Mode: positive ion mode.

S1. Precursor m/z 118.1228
strong (>30%): 44.050 [C2H6N+ (loss of C4H10O)] 58.066 [C3H8N+ (loss of C3H8O)] 59.073
medium (5-30%): 45.034 71.929 72.081 [C4H10N+ (loss of C2H6O)] 72.937 74.096 [C4H12N+ (loss of C2H4O)] 100.113 [C6H14N+ (loss of H2O)] 118.123 [C6H16NO+ precursor]
Which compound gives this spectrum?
Likely N,N-Diethylethanolamine, CCN(CC)CCO (C6H15NO, [M+H]+). Class: Organonitrogen compounds. Confidence 0.80.
Candidates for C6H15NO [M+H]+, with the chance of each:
- 80% N,N-Diethylethanolamine, CCN(CC)CCO
- 20% not listed

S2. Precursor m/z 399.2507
strong (>30%): 45.034 [C2H5O+] 57.070 [C4H9+ (piece *CCCC)] 101.096 [C6H13O+ (piece *CCOCCCC)] 199.072 [C6H16O5P+]
medium (5-30%): 55.055 [C4H7+] 83.086 [C6H11+] 143.008 299.161 [C12H28O6P+ (piece *OP(=O)(OCCOCCCC)OCCOCCCC)]
weak (<5%): 225.084
What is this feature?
Likely Tri(butoxyethyl)phosphate, CCCCOCCOP(=O)(OCCOCCCC)OCCOCCCC (C18H39O7P, [M+H]+). Class: Organic phosphoric acids and derivatives. Confidence 0.84.
Candidates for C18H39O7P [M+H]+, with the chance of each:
- 84% Tri(butoxyethyl)phosphate, CCCCOCCOP(=O)(OCCOCCCC)OCCOCCCC
- 5% tris[2-(2-methylpropoxy)ethyl] phosphate, CC(C)COCCOP(=O)(OCCOCC(C)C)OCCOCC(C)C
- 11% not listed

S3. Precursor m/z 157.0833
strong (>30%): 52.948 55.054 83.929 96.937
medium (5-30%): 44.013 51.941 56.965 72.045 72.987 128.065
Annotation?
Unknown.

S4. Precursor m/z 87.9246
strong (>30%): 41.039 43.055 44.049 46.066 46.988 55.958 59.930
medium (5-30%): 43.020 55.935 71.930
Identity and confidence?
Neutral losses: CO to 59.930.

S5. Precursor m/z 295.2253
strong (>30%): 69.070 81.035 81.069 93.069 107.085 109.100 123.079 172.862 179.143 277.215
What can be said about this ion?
Tentative formulas, best first: C18H31O3+ (59% of fragment height). If C18H31O3+: peaks explained: 277.215 C18H29O2+, 179.143 C12H19O+, 109.100 C8H13+, 107.085 C8H11+, 93.069 C7H9+, 81.069 C6H9+, 69.070 C5H9+. Neutral losses: H2O to 277.215.

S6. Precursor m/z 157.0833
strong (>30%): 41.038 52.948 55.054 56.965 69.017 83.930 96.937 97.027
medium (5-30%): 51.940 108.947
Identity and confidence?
No annotation.

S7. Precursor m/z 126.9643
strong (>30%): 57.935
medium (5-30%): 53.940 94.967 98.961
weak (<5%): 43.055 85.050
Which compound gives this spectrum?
Likely inorganic or metal-containing ion. Confidence 0.80.

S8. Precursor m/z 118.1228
strong (>30%): 44.050 [C2H6N+ (loss of C4H10O)] 58.065 [C3H8N+ (loss of C3H8O)] 59.073 72.081 [C4H10N+ (loss of C2H6O)]
medium (5-30%): 45.034 [C2H5O+ (loss of C4H11N)] 55.934 72.936 74.096 [C4H12N+ (loss of C2H4O)] 100.112 [C6H14N+ (loss of H2O)] 118.122 [C6H16NO+ precursor]
Annotation?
Likely N,N-Diethylethanolamine, CCN(CC)CCO (C6H15NO, [M+H]+). Class: Organonitrogen compounds. Confidence 0.80.
Candidates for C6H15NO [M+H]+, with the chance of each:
- 80% N,N-Diethylethanolamine, CCN(CC)CCO
- 20% not listed

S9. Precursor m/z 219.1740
strong (>30%): 57.070 [C4H9+] 219.174 [C15H23O+ precursor]
medium (5-30%): 55.054 [C4H7+] 105.066 109.101 [C8H13+] 133.100 [C10H13+ (loss of C5H10O)] 160.917 163.109 173.048 203.139
What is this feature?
C15H23O+; most likely C15H22O as [M+H]+. No structure assigned. Confidence 0.79.

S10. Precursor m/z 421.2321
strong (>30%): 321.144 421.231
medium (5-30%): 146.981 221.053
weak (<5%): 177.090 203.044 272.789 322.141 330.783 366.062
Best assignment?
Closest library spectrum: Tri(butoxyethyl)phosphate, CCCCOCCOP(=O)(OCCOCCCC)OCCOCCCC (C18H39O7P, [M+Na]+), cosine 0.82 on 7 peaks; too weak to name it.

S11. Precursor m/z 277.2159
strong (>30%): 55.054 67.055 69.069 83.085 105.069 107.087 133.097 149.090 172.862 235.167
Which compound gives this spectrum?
Ion formula C18H29O2+; adduct and structure open.

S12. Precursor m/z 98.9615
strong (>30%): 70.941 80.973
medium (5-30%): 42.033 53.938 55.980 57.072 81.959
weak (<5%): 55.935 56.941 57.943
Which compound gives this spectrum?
Likely inorganic or metal-containing ion. Confidence 0.80.

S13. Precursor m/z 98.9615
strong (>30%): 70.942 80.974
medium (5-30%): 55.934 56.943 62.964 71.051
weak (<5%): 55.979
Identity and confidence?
Likely inorganic or metal-containing ion. Confidence 0.80.

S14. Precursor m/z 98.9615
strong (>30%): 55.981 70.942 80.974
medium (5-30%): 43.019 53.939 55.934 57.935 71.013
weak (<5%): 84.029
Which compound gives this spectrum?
Likely inorganic or metal-containing ion. Confidence 0.80.

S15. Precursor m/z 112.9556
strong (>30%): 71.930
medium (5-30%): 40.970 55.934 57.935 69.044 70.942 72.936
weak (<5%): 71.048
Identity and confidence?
Likely inorganic or metal-containing ion. Confidence 0.80.

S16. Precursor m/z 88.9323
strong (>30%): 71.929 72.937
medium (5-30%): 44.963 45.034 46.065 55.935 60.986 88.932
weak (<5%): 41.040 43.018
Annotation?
Likely inorganic or metal-containing ion. Confidence 0.80.

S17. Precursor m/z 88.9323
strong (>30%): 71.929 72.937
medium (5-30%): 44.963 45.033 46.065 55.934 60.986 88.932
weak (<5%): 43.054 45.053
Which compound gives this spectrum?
Likely inorganic or metal-containing ion. Confidence 0.80.

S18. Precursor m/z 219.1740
strong (>30%): 57.071 [C4H9+] 219.173 [C15H23O+ precursor]
medium (5-30%): 41.038 [C3H5+] 44.963 83.084 93.069 [C7H9+] 107.084 109.100 161.131 [C12H17+ (loss of C3H6O)] 163.110
What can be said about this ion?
C15H23O+; most likely C15H22O as [M+H]+. No structure assigned. Confidence 0.80.

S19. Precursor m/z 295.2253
strong (>30%): 41.040 55.054 [C4H7+] 67.054 [C5H7+] 71.086 [C5H11+] 93.070 [C7H9+] 161.133 [C12H17+] 163.112 [C11H15O+] 172.859 179.142 [C12H19O+] 202.871
Annotation?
C18H31O3+; most likely C18H30O3 as [M+H]+. No structure assigned. Confidence 0.89.

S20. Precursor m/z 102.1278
strong (>30%): 44.050 [C2H6N+ (loss of C4H10)] 58.065 [C3H8N+ (loss of C3H8)] 74.096 [C4H12N+ (loss of C2H4)]
medium (5-30%): 46.029 46.066 [C2H8N+ (loss of C4H8)] 55.934 73.938 74.060 102.129
weak (<5%): 67.935
Annotation?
Likely Triethylamine, CCN(CC)CC (C6H15N, [M+H]+). Class: Organonitrogen compounds. Confidence 0.79.
Candidates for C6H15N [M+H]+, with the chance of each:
- 79% Triethylamine, CCN(CC)CC
- 21% not listed

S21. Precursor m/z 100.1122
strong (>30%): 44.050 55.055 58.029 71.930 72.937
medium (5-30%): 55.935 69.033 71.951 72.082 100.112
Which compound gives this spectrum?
C6H14N+; most likely C6H13N as [M+H]+. No structure assigned. Some main peaks are unassigned, so the spectrum may be mixed.

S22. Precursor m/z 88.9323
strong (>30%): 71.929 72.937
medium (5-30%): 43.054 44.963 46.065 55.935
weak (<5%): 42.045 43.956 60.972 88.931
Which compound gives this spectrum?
Likely inorganic or metal-containing ion. Confidence 0.80.

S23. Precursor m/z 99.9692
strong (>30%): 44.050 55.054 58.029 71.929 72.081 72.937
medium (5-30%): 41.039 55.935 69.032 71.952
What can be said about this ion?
No annotation.

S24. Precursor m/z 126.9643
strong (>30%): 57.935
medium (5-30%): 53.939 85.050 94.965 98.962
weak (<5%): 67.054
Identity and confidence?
Likely inorganic or metal-containing ion. Confidence 0.80.

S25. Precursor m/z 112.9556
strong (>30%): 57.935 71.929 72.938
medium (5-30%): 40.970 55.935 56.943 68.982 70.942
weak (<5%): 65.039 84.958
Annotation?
Likely inorganic or metal-containing ion. Confidence 0.80.

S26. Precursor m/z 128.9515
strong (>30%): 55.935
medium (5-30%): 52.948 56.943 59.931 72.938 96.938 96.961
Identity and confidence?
Likely inorganic or metal-containing ion. Confidence 0.80.

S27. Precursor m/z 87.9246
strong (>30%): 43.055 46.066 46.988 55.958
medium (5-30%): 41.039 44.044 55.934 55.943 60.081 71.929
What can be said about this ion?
Not annotated.

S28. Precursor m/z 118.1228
strong (>30%): 44.050 [C2H6N+ (loss of C4H10O)] 58.066 [C3H8N+ (loss of C3H8O)] 59.073
medium (5-30%): 45.034 [C2H5O+ (loss of C4H11N)] 46.065 [C2H8N+ (loss of C4H8O)] 72.081 [C4H10N+ (loss of C2H6O)] 72.938 74.096 [C4H12N+ (loss of C2H4O)] 100.112 [C6H14N+ (loss of H2O)] 118.122 [C6H16NO+ precursor]
Which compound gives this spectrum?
Likely N,N-Diethylethanolamine, CCN(CC)CCO (C6H15NO, [M+H]+). Class: Organonitrogen compounds. Confidence 0.80.
Candidates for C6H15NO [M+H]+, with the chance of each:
- 80% N,N-Diethylethanolamine, CCN(CC)CCO
- 20% not listed

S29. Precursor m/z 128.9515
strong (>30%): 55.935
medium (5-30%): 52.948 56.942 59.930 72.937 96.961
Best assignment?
Likely inorganic or metal-containing ion. Confidence 0.80.

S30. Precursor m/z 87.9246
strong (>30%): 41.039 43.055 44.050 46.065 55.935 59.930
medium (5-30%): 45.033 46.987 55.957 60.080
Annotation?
Neutral losses: CO to 59.930.

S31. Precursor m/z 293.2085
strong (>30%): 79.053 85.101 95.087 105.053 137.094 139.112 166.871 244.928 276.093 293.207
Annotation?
Low-mass fragments fit 139.112 C9H15O+, 105.053 C4H9O3+, 85.101 C6H13+, 79.053 C6H7+.

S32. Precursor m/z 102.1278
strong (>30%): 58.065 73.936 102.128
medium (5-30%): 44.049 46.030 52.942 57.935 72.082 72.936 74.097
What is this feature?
[M+H]+ of C6H15N; best candidate, uncertain: Triethylamine, CCN(CC)CC.

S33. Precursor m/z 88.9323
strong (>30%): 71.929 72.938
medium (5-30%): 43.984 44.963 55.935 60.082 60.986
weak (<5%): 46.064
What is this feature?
Likely inorganic or metal-containing ion. Confidence 0.80.

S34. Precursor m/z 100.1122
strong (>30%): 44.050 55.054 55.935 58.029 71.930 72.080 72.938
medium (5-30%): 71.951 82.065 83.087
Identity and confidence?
C6H14N+; most likely C6H13N as [M+H]+. No structure assigned. Some main peaks are unassigned, so the spectrum may be mixed.

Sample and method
Sample origin: Homo sapiens
MS platform: 6545 Q-TOF LC/MS
Study: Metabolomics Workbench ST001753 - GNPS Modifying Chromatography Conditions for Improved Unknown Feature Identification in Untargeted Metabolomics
Keywords: GNPS
